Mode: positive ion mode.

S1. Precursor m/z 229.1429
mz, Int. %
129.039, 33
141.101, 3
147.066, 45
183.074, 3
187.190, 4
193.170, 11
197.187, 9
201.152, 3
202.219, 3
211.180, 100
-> Composition C12H21O4+; not identified further. This scan alone may not settle the call. Much of the strong signal is not assigned to this ion. tR 10.3 min.

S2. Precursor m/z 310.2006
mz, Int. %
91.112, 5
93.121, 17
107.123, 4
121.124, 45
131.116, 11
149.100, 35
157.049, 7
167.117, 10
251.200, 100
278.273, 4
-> Best ion formula, uncertain: C15H29NNaO4+. Another ion of the same compound would help confirm this. tR 10.4 min.

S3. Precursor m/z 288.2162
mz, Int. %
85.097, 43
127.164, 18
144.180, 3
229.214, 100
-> Best ion formula, uncertain: C15H30NO4+. This scan alone may not settle the call. tR 10.4 min.
Assigned peaks: m/z 229.214 C14H29O2+ (CHNO2 lost)

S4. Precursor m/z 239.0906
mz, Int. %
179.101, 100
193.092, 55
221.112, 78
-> Best ion formula, uncertain: C12H15O5+. This scan alone may not settle the call. Much of the strong signal is not assigned to this ion. tR 10.4 min.

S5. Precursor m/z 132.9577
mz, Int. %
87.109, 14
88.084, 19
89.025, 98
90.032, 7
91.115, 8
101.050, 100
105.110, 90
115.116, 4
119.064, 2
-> Likely inorganic or metal-containing ion. This scan alone may not settle the call. tR 10.3 min.

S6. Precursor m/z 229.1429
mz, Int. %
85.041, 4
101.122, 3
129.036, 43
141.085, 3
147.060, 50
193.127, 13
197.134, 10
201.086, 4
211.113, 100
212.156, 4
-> Composition C12H21O4+; not identified further. This scan alone may not settle the call. Much of the strong signal is not assigned to this ion. tR 10.4 min.

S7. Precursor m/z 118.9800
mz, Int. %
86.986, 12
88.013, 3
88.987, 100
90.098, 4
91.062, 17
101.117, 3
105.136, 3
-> Likely inorganic or metal-containing ion. This scan alone may not settle the call. tR 10.4 min.

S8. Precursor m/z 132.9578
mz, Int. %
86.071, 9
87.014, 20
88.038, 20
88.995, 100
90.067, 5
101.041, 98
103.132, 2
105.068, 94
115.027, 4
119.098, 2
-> Likely inorganic or metal-containing ion. This scan alone may not settle the call. tR 10.4 min.

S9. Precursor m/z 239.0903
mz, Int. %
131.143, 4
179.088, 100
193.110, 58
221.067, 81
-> Best ion formula, uncertain: C12H15O5+. This scan alone may not settle the call. Much of the strong signal is not assigned to this ion. tR 10.4 min.

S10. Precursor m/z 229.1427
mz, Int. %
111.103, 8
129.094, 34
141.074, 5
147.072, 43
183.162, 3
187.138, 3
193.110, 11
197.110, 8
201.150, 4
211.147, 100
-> Best ion formula, uncertain: C12H21O4+. This scan alone may not settle the call. Much of the strong signal is not assigned to this ion. tR 10.4 min.

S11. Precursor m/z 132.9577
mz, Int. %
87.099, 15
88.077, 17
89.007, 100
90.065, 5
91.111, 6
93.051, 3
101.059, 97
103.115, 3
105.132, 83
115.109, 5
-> Likely inorganic or metal-containing ion. This scan alone may not settle the call. tR 10.3 min.

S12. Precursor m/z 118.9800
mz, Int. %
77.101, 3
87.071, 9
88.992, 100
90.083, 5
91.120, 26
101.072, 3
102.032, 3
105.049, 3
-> Likely inorganic or metal-containing ion. This scan alone may not settle the call. tR 10.4 min.

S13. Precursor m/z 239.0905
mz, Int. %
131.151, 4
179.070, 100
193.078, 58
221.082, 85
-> Best ion formula, uncertain: C12H15O5+. This scan alone may not settle the call. tR 10.4 min.
Assigned peaks: m/z 179.070 C10H11O3+ (C2H4O2 lost) | m/z 221.082 C12H13O4+ (H2O lost)

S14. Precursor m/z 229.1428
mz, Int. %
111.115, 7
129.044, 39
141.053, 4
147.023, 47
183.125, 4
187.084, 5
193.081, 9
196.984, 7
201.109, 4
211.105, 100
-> Best ion formula, uncertain: C12H21O4+. This scan alone may not settle the call. Much of the strong signal is not assigned to this ion. tR 10.3 min.

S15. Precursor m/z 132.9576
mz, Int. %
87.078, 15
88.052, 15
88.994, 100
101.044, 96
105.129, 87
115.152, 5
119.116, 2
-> Likely inorganic or metal-containing ion. This scan alone may not settle the call. tR 10.4 min.

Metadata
Species: Homo sapiens
Mass spectrometer: LTQ Orbitrap Velos (Thermo Scientific)
This injection: material: maternal plasma
Dataset: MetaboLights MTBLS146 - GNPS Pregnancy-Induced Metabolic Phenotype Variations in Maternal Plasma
